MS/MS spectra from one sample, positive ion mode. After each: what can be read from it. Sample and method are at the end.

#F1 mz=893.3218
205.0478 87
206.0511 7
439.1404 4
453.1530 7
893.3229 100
Tentative composition C44H54NaO18+. RT 883 s.
Possible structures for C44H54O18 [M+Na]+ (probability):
- COc1cc(C(O)C(CO)Oc2c(OC)cc(C3OCC4C(c5cc(OC)c(OC(CO)C(O)c6cc(OC)c(O)c(OC)c6)c(OC)c5)OCC34)cc2OC)cc(OC)c1O (in silico), p=14%
- none of these, p=86%

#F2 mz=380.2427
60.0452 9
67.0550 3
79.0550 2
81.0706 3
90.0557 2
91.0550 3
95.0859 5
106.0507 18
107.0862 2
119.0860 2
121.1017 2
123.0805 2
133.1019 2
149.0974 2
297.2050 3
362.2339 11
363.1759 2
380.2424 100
Losses from the precursor: H2O to 362.2339. Tentative composition C19H35NNaO5+. This ion alone may not settle the call. RT 880 s.

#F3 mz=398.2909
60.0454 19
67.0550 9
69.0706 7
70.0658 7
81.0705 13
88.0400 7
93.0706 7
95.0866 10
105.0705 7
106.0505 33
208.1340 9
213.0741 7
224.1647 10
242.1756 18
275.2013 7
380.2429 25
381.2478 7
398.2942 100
Peaks explained: 242.1756 C13H24NO3+, 224.1647 C13H22NO2+, 106.0505 C3H8NO3+, 95.0866 C7H11+, 81.0705 C6H9+, 60.0454 C2H6NO+. C22H40NO5+; most likely C22H39NO5 as [M+H]+. No structure assigned. RT 880 s.

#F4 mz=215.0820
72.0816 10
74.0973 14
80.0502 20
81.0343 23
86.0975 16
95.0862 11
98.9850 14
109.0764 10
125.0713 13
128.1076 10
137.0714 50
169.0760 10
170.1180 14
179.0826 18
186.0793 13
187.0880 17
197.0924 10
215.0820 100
Losses from the precursor: CO to 187.0880, CH2O2 to 169.0760. Fragment formulas: 187.0880 C11H11N2O+, 81.0343 C5H5O+, 80.0502 C5H6N+. Ion formula C12H11N2O2+; adduct and structure open. RT 880 s.

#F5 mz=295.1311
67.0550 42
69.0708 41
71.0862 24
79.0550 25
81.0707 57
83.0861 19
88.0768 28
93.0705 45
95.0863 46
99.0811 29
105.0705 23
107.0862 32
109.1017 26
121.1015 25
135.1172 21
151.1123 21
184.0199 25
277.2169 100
Fragments with one fitting formula: 107.0862 C8H11+, 95.0863 C7H11+, 93.0705 C7H9+, 81.0707 C6H9+, 67.0550 C5H7+. RT 882 s.

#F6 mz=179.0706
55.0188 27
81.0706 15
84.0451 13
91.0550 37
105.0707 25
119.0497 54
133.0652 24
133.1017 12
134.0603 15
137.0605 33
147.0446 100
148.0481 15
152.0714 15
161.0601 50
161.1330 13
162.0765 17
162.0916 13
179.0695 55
Losses from the precursor: H2O to 161.0601, CH4O to 147.0446, C2H2O to 137.0605, C2H4O2 to 119.0497. Fragments with one fitting formula: 137.0605 C8H9O2+, 134.0603 C8H8NO+, 105.0707 C8H9+, 91.0550 C7H7+, 81.0706 C6H9+. Often a marker: 91.0550 (benzyl or tropylium); isomers are possible. RT 878 s.

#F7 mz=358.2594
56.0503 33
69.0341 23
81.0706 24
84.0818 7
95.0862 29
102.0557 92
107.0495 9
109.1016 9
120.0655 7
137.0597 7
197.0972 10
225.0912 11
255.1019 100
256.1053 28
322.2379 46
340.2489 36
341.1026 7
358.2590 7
Losses from the precursor: H2O to 340.2489. Fragment formulas: 109.1016 C8H13+, 102.0557 C4H8NO2+, 95.0862 C7H11+, 81.0706 C6H9+, 69.0341 C4H5O+, 56.0503 C3H6N+. C19H36NO5+; most likely C19H35NO5 as [M+H]+. No structure assigned. RT 881 s.

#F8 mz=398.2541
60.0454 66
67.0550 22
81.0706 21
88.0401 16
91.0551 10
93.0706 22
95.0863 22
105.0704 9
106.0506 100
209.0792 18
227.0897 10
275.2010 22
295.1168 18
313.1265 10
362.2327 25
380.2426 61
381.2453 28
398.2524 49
Fragment formulas: 275.2010 C18H27O2+, 106.0506 C3H8NO3+, 95.0863 C7H11+, 93.0706 C7H9+, 67.0550 C5H7+, 60.0454 C2H6NO+. C21H36NO6+; most likely C21H35NO6 as [M+H]+. No structure assigned. RT 882 s.

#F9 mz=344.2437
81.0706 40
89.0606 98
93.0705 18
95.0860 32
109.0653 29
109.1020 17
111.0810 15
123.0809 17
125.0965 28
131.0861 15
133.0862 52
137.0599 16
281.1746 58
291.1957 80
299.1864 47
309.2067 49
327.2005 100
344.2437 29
Losses from the precursor: H2O + NH3 to 309.2067, C2H7N to 299.1864. Main product ions: 309.2067 C18H29O4+, 299.1864 C16H27O5+, 81.0706 C6H9+. C18H34NO5+; most likely C18H30O5 as [M+NH4]+. No structure assigned. RT 884 s.

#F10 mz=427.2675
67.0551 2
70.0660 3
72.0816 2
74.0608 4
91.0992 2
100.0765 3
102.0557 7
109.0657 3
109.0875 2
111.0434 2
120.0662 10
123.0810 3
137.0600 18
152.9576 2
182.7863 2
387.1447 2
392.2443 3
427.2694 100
Fragments with one fitting formula: 120.0662 C4H10NO3+, 109.0657 C7H9O+, 102.0557 C4H8NO2+, 100.0765 C5H10NO+, 74.0608 C3H8NO+. RT 883 s.

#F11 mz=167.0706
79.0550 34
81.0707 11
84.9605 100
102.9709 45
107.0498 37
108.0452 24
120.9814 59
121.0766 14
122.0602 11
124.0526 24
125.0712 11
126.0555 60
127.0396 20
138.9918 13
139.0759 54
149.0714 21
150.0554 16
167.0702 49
Losses from the precursor: CO to 139.0759, C2H4O2 to 107.0498, C3H2O3 to 81.0707. Fragment formulas: 139.0759 C8H11O2+, 107.0498 C7H7O+. Tentative composition C9H11O3+. Some main peaks are unassigned, so the spectrum may be mixed. RT 880 s.

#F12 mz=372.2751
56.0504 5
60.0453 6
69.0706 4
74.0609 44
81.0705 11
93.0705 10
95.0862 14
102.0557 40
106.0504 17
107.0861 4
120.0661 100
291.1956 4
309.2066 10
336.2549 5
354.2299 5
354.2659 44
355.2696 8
Losses from the precursor: H2O to 354.2659. Fragments: 354.2659 C20H36NO4+, 120.0661 C4H10NO3+, 74.0609 C3H8NO+. [M+H]+ of C20H37NO5; a weak lead is (3-oxohexadecanoyl)homoserine, CCCCCCCCCCCCCC(=O)CC(=O)NC(CCO)C(=O)O or something close to it. Class: Carboxylic acids and derivatives. RT 884 s.

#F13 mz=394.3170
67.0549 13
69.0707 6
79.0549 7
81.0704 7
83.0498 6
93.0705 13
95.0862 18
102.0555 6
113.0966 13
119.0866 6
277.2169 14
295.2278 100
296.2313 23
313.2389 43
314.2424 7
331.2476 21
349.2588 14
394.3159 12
Tentative composition C20H44NO6+. This ion alone may not settle the call. RT 878 s.

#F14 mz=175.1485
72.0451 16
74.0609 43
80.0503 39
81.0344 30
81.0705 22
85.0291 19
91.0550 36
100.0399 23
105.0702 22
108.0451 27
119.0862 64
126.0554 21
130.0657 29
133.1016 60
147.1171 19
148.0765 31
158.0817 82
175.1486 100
Losses from the precursor: C2H4 to 147.1171, C3H6 to 133.1016, C4H8 to 119.0862. Assigned ions: 133.1016 C10H13+, 119.0862 C9H11+. Tentative composition C13H19+. RT 881 s.

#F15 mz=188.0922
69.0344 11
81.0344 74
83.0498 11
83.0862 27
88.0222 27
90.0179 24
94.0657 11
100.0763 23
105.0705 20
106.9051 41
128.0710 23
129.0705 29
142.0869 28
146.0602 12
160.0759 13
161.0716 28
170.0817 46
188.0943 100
Losses from the precursor: H2O to 170.0817, CH2O2 to 142.0869, C2H4O2 to 128.0710. Fragments with one fitting formula: 170.0817 C8H12NO3+, 142.0869 C7H12NO2+, 100.0763 C5H10NO+, 83.0862 C6H11+, 81.0344 C5H5O+. RT 883 s.

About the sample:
Organism or sample type: Cyrtopodium glutiniferum
Acquired on: Q Exactive Plus
Preparation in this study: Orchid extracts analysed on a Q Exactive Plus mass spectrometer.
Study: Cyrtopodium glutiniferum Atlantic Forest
